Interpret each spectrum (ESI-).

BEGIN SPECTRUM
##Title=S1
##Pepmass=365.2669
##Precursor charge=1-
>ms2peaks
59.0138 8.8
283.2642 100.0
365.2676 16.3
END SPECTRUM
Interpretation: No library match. Ranked ion formulas (unconfirmed): C20H36F3O2- 0.22. It comes off at 5.9 min. CE 30.

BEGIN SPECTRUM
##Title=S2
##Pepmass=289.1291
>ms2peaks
59.0138 100.0 C2H3O2-
87.0089 13.5 C3H3O3-
233.7858 10.5
267.9184 9.9
289.1292 13.8 precursor
END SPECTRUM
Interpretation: Tentative composition C13H21O7-. It comes off at 5.9 min. CE 30.

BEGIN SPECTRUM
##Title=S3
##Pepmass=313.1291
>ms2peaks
59.0138 100.0 C2H3O2-
60.0273 18.6
66.0518 14.7
87.0088 27.8 C3H3O3-
207.1370 16.1
END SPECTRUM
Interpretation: Tentative composition C15H21O7-. The spectrum may be mixed. It comes off at 5.9 min. CE 30.

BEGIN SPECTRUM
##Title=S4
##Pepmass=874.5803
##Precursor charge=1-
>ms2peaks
158.9755 7.5
195.1406 8.8
223.1345 15.4 C13H19O3-
281.2482 100.0 C18H33O2-
281.2794 8.6
282.2532 50.1
293.2123 74.4 C18H29O3-
294.2164 54.7
341.7663 8.7
869.3593 8.3
END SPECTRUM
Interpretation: Probably PC 36:3;O2, C44H82NO10P, as [M+CH3COO]-. This scan alone may not settle the call. It comes off at 5.9 min. CE 30.

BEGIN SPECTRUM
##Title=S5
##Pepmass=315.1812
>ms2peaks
50.9248 15.4
59.0138 100.0 C2H3O2-
87.0090 36.2 C3H3O3-
315.1827 30.2 precursor
END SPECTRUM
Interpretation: Tentative composition C16H27O6-. The spectrum may be mixed. It comes off at 5.9 min. CE 30.

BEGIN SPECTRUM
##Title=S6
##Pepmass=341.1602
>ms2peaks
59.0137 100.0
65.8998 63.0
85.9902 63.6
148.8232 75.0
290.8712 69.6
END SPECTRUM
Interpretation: Tentative composition C17H25O7-. The spectrum may be mixed. It comes off at 5.9 min. CE 30.

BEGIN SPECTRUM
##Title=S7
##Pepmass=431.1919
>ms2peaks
59.0139 100.0 C2H3O2-
67.0274 27.4
73.8888 31.9
87.0091 57.0 C3H3O3-
175.0784 26.8
END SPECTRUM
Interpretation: Tentative composition C20H31O10-. The spectrum may be mixed. It comes off at 5.9 min. CE 30.

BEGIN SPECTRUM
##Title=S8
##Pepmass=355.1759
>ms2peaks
59.0142 100.0 C2H3O2-
127.0394 86.0 C6H7O3-
309.3169 93.0
332.3481 91.4
END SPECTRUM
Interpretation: Tentative composition C18H27O7-. The spectrum may be mixed. It comes off at 5.9 min. CE 30.

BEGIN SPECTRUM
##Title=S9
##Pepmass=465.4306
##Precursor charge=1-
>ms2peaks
59.0139 25.8 C2H3O2-
61.9885 7.4
405.2873 8.0
465.4316 100.0 precursor
END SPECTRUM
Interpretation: Tentative composition C30H57O3-. The spectrum may be mixed. It comes off at 5.9 min. CE 30.

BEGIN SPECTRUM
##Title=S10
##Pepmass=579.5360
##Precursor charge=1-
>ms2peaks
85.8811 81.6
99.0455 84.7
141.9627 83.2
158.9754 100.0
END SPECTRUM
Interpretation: Likely inorganic or metal-containing ion. It comes off at 5.9 min. CE 30.

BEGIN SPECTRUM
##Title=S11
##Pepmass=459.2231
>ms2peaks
59.0139 100.0 C2H3O2-
113.0612 29.3 C6H9O2-
283.2654 36.4
END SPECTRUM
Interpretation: Tentative composition C22H35O10-. Another ion of the same compound would help confirm this. The spectrum may be mixed. It comes off at 5.9 min. CE 30.

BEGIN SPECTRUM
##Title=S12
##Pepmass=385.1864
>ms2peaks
59.0139 100.0 C2H3O2-
87.0098 41.1
99.0456 40.2 C5H7O2-
159.8181 46.4
194.9733 49.0
END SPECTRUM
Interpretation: Tentative composition C19H29O8-. The spectrum may be mixed. It comes off at 5.9 min. CE 30.

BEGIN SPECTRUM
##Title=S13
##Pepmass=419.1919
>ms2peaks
59.0139 100.0 C2H3O2-
97.0659 33.1 C6H9O-
113.0612 32.4 C6H9O2-
145.8295 23.9
END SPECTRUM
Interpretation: Tentative composition C19H31O10-. The spectrum may be mixed. It comes off at 5.9 min. CE 30.

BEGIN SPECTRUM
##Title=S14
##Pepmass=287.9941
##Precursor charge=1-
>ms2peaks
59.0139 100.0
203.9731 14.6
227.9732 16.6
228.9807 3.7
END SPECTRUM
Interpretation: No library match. Ranked ion formulas (unconfirmed): C8H8N3O5P2- 0.68. Top candidate: [M-H]- of C8H9N3O5P2. Assuming C8H8N3O5P2-: fragment formulas: 227.9732 C6H4N3O3P2-, 203.9731 C4H4N3O3P2-, 59.0139 C2H3O2-. Losses from the precursor: C2H4O2 to 227.9732. It comes off at 5.9 min. CE 30.

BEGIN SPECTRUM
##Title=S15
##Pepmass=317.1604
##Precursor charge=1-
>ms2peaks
59.0138 100.0 C2H3O2-
87.0089 34.7 C3H3O3-
95.0512 13.6 C6H7O-
99.0452 54.1 C5H7O2-
116.0205 12.6
139.0775 13.9
167.9246 15.1
235.9759 13.7
257.1383 20.7
317.1596 18.7 precursor
END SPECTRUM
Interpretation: Tentative composition C15H25O7-. It comes off at 5.9 min. CE 30.

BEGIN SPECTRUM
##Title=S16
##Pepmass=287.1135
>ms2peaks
59.0138 100.0 C2H3O2-
87.0085 11.7 C3H3O3-
203.9750 8.5
227.9725 15.2
235.9286 5.8
287.1146 22.4 precursor
END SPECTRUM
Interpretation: Tentative composition C13H19O7-. The spectrum may be mixed. It comes off at 5.9 min. CE 30.

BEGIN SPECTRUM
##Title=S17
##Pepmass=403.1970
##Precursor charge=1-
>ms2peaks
59.0138 100.0 C2H3O2-
78.9675 26.8
88.0896 27.8
97.0666 45.8 C6H9O-
403.1986 37.2 precursor
END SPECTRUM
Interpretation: The ion is C19H31O9-. This scan alone may not settle the call. The spectrum may be mixed. It comes off at 5.9 min. CE 30.

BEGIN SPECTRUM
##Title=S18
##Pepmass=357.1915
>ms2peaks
59.0140 100.0 C2H3O2-
67.0607 25.2
87.0087 63.0 C3H3O3-
97.0661 29.4 C6H9O-
177.8501 23.2
202.9602 23.5
301.1525 25.4
334.3133 24.7
357.1908 43.8 precursor
END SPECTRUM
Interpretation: The ion is C18H29O7-. This scan alone may not settle the call. The spectrum may be mixed. It comes off at 5.9 min. CE 30.

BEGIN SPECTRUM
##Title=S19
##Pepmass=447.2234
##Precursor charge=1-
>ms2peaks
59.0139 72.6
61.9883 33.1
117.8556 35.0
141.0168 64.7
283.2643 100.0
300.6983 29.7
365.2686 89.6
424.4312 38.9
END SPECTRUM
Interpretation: Tentative composition C21H35O10-. This scan alone may not settle the call. Much of the strong signal is not assigned to this ion. The spectrum may be mixed. It comes off at 5.9 min. CE 30.

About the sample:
Organism: Caenorhabditis elegans
MS platform: Thermo Orbitrap ID-X Tribrid
Sample: method: negative mode lipidomics, C18; medium: NGM plates with OP50, 51 mM NaCl; genotype: osm-8(dr170) ptr-23(dr180) double mutant; time: day 1 adult; material: whole worms (day 1 adults); chromatography: Reversed phase; Thermo Accucore Vanquish C18+ UHPLC (100 x 2.1mm, 1.5um)
Title: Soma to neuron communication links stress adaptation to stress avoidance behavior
